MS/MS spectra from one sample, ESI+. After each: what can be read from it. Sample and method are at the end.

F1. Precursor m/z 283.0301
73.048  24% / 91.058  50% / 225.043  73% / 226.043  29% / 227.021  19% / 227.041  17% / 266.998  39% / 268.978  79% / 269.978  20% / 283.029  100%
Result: Unassigned. tR 74 s.

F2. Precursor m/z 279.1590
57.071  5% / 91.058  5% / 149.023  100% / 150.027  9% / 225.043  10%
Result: Tentatively Dibutyl phthalate, CCCCOC(=O)c1ccccc1C(=O)OCCCC or a related isomer (C16H22O4, [M+H]+). Likely class: Benzene and substituted derivatives. A better scan would help confirm this. tR 74 s.
Peak assignments: m/z 149.023 C8H5O3+; m/z 57.071 C4H9+
Ranked candidates for C16H22O4 [M+H]+: Dibutyl phthalate, CCCCOC(=O)c1ccccc1C(=O)OCCCC, p=0.20; Diisobutyl phthalate, CC(C)COC(=O)c1ccccc1C(=O)OCC(C)C, p=0.10; Octyl hydrogen phthalate, CCCCCCCCOC(=O)c1ccccc1C(=O)O, p=0.08; other, p=0.62

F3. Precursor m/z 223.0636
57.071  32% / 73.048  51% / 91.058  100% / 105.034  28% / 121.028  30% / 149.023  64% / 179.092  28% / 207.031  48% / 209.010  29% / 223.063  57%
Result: No confident match or formula. tR 76 s.

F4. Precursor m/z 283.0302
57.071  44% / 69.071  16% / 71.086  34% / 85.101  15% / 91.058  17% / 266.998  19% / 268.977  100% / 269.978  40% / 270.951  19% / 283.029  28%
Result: Small ions: 71.086 C5H11+, 69.071 C5H9+. tR 76 s.

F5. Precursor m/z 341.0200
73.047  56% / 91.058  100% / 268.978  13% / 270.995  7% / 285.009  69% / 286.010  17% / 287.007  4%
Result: Reads as metal adduct ion. tR 76 s.

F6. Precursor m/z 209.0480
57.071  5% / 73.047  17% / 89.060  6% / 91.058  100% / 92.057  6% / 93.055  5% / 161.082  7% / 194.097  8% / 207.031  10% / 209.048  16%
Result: Small ions: 93.055 C3H9O3+, 89.060 C4H9O2+. Formula candidates: C7H13O5S+, score 0.18. tR 76 s.

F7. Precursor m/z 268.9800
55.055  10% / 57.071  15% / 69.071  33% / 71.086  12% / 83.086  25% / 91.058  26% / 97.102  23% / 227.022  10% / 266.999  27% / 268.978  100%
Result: Unassigned. tR 77 s.

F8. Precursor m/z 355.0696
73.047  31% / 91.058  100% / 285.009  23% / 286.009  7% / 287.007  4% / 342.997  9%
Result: Reads as siloxane background ion. tR 78 s.

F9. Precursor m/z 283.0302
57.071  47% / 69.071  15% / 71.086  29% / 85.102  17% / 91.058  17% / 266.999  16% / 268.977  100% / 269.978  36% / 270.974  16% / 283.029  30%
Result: Small ions: 71.086 C5H11+, 69.071 C5H9+. tR 78 s.

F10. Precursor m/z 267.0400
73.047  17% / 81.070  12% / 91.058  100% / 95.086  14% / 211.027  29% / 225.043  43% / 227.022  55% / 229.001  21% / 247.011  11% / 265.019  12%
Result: Not annotated. tR 78 s.

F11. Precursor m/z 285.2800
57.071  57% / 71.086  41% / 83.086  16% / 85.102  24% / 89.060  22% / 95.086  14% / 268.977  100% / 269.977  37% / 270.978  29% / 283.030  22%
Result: Best ion formula, uncertain: C18H37O2+. tR 78 s.
Peak assignments: m/z 95.086 C7H11+; m/z 85.102 C6H13+; m/z 83.086 C6H11+; m/z 71.086 C5H11+; m/z 57.071 C4H9+

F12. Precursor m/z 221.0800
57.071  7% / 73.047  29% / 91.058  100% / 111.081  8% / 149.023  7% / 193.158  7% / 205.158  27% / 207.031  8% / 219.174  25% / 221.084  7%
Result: Best ion formula, uncertain: C12H13O4+. The call may need more than this one scan. Much of the strong signal is not assigned to this ion. tR 78 s.

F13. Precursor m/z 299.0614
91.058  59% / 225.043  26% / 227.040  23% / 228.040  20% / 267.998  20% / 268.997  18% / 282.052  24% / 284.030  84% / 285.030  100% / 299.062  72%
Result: Unknown. tR 79 s.

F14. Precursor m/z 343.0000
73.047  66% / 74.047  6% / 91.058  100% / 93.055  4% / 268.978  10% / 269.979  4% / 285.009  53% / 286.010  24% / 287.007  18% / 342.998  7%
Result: Reads as metal adduct ion. tR 79 s.

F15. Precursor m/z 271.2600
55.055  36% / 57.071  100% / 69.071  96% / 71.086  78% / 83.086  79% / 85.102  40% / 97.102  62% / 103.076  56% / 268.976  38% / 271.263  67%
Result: Small ions: 71.086 C5H11+, 69.071 C5H9+. tR 80 s.

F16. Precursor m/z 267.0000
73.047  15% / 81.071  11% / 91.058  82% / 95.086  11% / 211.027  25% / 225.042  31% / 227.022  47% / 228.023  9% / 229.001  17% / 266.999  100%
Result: Unknown. tR 81 s.

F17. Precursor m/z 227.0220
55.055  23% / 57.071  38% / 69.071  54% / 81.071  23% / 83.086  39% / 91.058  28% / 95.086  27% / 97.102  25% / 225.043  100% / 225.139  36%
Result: Small ions: 69.071 C5H9+. tR 81 s.

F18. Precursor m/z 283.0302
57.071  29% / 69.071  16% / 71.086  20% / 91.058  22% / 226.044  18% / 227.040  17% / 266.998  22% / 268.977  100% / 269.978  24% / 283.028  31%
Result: Small ions: 71.086 C5H11+, 69.071 C5H9+. tR 82 s.

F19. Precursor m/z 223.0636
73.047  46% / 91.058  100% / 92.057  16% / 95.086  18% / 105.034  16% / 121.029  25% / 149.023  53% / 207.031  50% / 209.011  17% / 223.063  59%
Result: Small ions: 95.086 C7H11+. tR 82 s.

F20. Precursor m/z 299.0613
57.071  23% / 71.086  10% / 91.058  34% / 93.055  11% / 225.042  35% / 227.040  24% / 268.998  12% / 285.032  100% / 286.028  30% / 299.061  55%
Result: Best ion formula, uncertain: C9H15O11+. Possibly formed in the source. Much of the strong signal is not assigned to this ion. tR 82 s.

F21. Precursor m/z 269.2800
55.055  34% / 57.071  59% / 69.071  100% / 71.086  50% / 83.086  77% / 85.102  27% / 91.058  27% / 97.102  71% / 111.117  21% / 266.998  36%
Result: Small ions: 69.071 C5H9+. tR 83 s.

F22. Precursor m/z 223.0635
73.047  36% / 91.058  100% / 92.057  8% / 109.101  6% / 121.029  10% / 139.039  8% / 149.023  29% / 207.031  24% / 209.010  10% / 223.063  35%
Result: Not annotated. tR 84 s.

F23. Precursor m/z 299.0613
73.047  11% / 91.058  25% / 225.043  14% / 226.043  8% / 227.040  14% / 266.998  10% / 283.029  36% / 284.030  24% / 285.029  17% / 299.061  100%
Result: Best ion formula, uncertain: C9H15O11+. Possibly formed in the source. tR 84 s.

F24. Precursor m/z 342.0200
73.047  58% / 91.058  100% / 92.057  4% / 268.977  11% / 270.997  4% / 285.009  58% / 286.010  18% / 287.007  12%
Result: Reads as siloxane background ion. tR 85 s.

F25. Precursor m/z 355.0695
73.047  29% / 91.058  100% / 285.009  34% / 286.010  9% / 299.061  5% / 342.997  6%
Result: Reads as siloxane background ion. tR 85 s.

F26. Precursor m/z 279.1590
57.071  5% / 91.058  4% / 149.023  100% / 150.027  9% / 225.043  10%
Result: Tentatively Dibutyl phthalate, CCCCOC(=O)c1ccccc1C(=O)OCCCC or a related isomer (C16H22O4, [M+H]+). Likely class: Benzene and substituted derivatives. A better scan would help confirm this. tR 86 s.
Peak assignments: m/z 149.023 C8H5O3+; m/z 57.071 C4H9+
Ranked candidates for C16H22O4 [M+H]+: Dibutyl phthalate, CCCCOC(=O)c1ccccc1C(=O)OCCCC, p=0.20; Diisobutyl phthalate, CC(C)COC(=O)c1ccccc1C(=O)OCC(C)C, p=0.10; Octyl hydrogen phthalate, CCCCCCCCOC(=O)c1ccccc1C(=O)O, p=0.08; other, p=0.62

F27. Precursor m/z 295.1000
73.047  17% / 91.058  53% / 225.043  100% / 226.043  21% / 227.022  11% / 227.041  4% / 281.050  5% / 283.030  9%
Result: Reads as siloxane background ion. tR 86 s.

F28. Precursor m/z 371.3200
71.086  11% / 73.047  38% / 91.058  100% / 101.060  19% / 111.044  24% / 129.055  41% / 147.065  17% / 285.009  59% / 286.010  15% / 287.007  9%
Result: Small ions: 129.055 C6H9O3+, 111.044 C6H7O2+, 101.060 C5H9O2+, 71.086 C5H11+. tR 87 s.

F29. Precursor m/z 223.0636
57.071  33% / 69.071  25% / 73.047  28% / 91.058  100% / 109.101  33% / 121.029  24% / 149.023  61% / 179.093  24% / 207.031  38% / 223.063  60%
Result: Small ions: 69.071 C5H9+. tR 87 s.

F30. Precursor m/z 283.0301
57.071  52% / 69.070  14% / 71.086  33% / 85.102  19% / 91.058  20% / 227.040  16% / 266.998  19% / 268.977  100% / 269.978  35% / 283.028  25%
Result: Small ions: 71.086 C5H11+, 69.070 C5H9+. tR 87 s.

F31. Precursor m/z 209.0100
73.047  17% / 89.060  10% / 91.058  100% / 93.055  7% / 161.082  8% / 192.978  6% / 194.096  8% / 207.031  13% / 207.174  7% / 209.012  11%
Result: Small ions: 89.060 C4H9O2+. tR 88 s.

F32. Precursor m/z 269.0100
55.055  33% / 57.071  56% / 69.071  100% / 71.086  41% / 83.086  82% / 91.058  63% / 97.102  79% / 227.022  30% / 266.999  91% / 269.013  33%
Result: Not annotated. tR 89 s.

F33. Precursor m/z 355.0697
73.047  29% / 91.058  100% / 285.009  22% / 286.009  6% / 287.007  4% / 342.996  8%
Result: Reads as siloxane background ion. tR 90 s.

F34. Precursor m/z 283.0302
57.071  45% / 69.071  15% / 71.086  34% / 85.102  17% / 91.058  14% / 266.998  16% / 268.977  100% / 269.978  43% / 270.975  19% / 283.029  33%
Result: Small ions: 71.086 C5H11+, 69.071 C5H9+. tR 90 s.

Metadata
Organism: Theonella swinhoei
Instrument: Q Exactive
Study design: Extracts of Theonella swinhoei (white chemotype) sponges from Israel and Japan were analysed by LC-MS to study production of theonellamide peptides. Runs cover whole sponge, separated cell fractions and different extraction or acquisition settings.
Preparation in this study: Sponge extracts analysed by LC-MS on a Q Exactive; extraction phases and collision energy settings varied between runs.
Dataset: Theonella swinhoei (white chemotype)
